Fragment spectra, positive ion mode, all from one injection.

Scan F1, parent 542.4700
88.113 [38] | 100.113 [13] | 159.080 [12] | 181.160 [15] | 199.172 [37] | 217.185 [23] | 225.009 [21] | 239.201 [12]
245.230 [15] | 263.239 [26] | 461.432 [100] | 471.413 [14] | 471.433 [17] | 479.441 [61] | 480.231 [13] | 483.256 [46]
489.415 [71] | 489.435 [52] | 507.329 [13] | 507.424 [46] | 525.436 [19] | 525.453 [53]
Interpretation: By mass alone: 100.113 C6H14N+, 88.113 C5H14N+. Formula: undetermined. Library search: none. Eluted at 170 s.

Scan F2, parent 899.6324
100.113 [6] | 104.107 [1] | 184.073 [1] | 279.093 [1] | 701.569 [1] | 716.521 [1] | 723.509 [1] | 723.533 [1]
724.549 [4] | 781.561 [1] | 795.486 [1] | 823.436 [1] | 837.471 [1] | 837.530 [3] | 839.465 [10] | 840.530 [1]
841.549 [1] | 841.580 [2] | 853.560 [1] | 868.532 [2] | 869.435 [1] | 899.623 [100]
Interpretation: By mass alone: 104.107 C5H14NO+, 100.113 C6H14N+. Formula: undetermined. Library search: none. Eluted at 317 s.

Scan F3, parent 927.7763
100.115 [47] | 102.129 [100] | 184.070 [21] | 646.487 [42] = C39H66O7+• | 656.477 [49] = C39H64N2O6+• | 740.612 [32] = C46H80N2O5+• | 741.597 [36] = C46H79NO6+• | 769.580 [88]
769.623 [69] = C48H83NO6+• | 771.599 [26] = C47H81NO7+• | 771.661 [26] = C48H87N2O5+ (C9H16O2 lost) | 782.635 [67] = C49H84NO6+ (C8H19NO lost) | 785.583 [83] | 827.665 [21] = C51H89NO7+• | 845.695 [28] = C51H93N2O7+ (C6H10 lost) | 853.703 [42] = C53H93N2O6+ (C4H10O lost)
853.744 [21] = C54H97N2O5+ (C3H6O2 lost) | 867.611 [21] | 867.651 [28] | 881.701 [78] | 910.685 [22] | 910.748 [94] = C57H100NO7+ (NH3 lost)
Interpretation: Best ion formula, uncertain: C57H103N2O7+. This ion alone may not settle the call. Eluted at 584 s.

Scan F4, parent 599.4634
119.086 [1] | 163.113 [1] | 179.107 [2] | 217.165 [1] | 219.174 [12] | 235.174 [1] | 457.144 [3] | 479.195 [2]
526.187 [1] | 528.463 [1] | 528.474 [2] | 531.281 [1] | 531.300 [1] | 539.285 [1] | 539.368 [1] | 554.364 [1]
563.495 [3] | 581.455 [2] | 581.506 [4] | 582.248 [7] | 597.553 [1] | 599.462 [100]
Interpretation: Precursor loses H2O to 581.455. By mass alone: 119.086 C9H11+. Formula: undetermined. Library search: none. Eluted at 156 s.

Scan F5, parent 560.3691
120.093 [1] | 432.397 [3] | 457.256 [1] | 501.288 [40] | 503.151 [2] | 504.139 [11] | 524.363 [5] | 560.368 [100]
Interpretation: Ion formula C27H56NNaO7P+; adduct and structure open. This ion alone may not settle the call. Eluted at 172 s.

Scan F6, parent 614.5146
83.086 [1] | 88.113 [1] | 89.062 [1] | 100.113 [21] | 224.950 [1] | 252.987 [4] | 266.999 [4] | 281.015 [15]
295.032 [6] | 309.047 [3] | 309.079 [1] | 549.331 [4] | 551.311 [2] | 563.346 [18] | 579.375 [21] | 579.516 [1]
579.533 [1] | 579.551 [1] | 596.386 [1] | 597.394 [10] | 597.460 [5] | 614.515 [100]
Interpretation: By mass alone: 100.113 C6H14N+, 83.086 C6H11+. Formula: undetermined. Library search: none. Eluted at 716 s.

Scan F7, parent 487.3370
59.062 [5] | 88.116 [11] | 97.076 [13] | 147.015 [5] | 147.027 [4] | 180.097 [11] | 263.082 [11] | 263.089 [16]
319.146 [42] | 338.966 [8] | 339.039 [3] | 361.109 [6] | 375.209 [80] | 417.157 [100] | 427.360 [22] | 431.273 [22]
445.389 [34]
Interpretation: Precursor loses C4H8 to 431.273. By mass alone: 97.076 C5H9N2+. Formula: undetermined. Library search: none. Eluted at 298 s.

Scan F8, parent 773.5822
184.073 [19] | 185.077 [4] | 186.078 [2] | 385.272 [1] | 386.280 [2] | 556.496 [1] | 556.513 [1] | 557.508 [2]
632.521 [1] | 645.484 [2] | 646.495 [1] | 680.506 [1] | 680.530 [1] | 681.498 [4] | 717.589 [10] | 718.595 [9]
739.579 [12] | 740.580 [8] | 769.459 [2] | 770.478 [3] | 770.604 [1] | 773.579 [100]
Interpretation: Likely formula C42H78NO8P ([M+NH4]+, ion C42H82N2O8P+). Eluted at 367 s.

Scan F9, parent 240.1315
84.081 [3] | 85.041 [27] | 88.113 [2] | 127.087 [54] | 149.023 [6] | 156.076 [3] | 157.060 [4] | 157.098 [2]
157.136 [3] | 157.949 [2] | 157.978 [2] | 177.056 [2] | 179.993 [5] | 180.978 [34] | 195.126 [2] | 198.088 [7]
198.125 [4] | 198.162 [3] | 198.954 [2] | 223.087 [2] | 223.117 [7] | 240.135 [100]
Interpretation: By mass alone: 85.041 C3H5N2O+, 84.081 C5H10N+. Formula: undetermined. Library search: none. Eluted at 778 s.

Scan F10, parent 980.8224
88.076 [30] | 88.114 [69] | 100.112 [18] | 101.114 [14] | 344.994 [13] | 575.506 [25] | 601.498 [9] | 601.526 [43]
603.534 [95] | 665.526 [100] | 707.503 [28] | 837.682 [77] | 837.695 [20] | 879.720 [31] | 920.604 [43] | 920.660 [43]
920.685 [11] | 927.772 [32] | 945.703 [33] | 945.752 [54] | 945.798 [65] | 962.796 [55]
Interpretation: By mass alone: 100.112 C6H14N+, 88.076 C4H10NO+. Formula: undetermined. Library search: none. Eluted at 518 s.

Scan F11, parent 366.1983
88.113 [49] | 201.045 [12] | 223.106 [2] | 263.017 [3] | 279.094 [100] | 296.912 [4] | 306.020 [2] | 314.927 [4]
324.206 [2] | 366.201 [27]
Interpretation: By mass alone: 88.113 C5H14N+. Tentative formulas, best first: C25H24N3+ (score 0.42, explains 58%). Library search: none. Eluted at 713 s.

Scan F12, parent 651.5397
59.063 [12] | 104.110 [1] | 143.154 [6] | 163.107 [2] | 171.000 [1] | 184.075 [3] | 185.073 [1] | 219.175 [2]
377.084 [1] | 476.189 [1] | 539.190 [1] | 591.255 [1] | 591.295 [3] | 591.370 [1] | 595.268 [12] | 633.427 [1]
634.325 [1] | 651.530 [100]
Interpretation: By mass alone: 163.107 C6H15N2O3+, 143.154 C8H19N2+. Formula: undetermined. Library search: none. Eluted at 117 s.

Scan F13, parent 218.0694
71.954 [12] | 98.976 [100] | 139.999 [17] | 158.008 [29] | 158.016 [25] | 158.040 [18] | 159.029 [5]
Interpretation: Reads as calcium adduct ion (CaC5H17NO4Na+). Eluted at 217 s.

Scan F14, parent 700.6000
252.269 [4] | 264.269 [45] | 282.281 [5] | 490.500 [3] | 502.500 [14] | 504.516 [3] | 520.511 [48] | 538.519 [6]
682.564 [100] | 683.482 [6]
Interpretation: Tentative formulas, best first: C41H83NO5P+ (score 0.10, explains 94%). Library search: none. Eluted at 366 s.

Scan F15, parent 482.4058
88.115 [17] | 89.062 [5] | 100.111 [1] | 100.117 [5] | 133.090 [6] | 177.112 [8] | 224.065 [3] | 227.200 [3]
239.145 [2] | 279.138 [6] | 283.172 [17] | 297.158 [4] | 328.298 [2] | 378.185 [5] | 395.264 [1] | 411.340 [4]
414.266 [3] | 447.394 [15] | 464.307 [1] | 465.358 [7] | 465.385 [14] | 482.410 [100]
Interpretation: Best ion formula, uncertain: C25H56NO7+. The call may need more than this one scan. Eluted at 226 s.

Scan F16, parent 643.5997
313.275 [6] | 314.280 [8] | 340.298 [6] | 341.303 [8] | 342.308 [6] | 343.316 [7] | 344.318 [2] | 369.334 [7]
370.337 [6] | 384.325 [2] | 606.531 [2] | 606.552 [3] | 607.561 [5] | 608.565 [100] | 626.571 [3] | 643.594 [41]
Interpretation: Precursor loses H2O + NH3 to 608.565. Tentative formulas, best first: C38H79N2O5+ (score 0.43, explains 47%). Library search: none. Eluted at 504 s.

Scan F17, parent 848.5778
184.073 [1] | 250.253 [9] | 264.266 [1] | 268.261 [1] | 394.192 [2] | 395.204 [1] | 476.493 [3] | 488.489 [5]
506.494 [38] | 524.508 [5] = C33H66NO3+ | 576.262 [1] | 665.511 [6] | 668.547 [2] | 771.490 [1] | 771.516 [3] | 788.532 [5] = C44H78NaO8P+•
789.508 [12] = C43H75NaO9P+ (C3H9N lost) | 790.524 [1] | 830.601 [41] | 831.519 [1] | 831.565 [1] | 848.589 [100] = C46H84NNaO9P+ precursor
Interpretation: Best ion formula, uncertain: C46H84NNaO9P+. Class: Glycerophospholipids. Eluted at 327 s.

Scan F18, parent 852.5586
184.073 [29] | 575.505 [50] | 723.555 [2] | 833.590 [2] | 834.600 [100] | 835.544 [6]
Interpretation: Ion formula C43H83NO13P+; adduct and structure open. A better scan would help confirm this. Eluted at 316 s.

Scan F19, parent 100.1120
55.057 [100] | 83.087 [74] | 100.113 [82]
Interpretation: Best ion formula, uncertain: C6H14N+. A better scan would help confirm this. Eluted at 322 s.

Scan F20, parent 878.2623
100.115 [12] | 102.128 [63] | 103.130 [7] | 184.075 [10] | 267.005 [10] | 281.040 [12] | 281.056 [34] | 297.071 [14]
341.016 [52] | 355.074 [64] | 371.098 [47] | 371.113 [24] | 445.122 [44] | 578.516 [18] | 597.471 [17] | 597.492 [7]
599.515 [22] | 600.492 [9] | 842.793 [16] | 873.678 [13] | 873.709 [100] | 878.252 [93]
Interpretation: Likely siloxane background ion. A better scan would help confirm this. Eluted at 586 s.

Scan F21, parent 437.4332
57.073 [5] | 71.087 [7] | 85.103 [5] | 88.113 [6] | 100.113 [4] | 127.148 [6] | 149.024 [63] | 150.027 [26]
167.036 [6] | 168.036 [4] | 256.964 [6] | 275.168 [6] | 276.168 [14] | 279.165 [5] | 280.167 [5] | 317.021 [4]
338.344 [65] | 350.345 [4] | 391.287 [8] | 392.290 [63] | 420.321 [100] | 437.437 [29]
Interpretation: By mass alone: 127.148 C9H19+, 88.113 C5H14N+. Formula: undetermined. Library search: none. Eluted at 288 s.

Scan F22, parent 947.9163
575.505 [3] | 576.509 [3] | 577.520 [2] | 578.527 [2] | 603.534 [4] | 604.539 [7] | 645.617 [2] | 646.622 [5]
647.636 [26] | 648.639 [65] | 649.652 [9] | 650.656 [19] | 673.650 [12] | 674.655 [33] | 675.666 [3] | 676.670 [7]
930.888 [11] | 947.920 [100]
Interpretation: Best ion formula, uncertain: C61H120NO5+. What was isolated is the M+1 isotope of that ion. Eluted at 700 s.

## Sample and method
Run type: pooled QC
Method: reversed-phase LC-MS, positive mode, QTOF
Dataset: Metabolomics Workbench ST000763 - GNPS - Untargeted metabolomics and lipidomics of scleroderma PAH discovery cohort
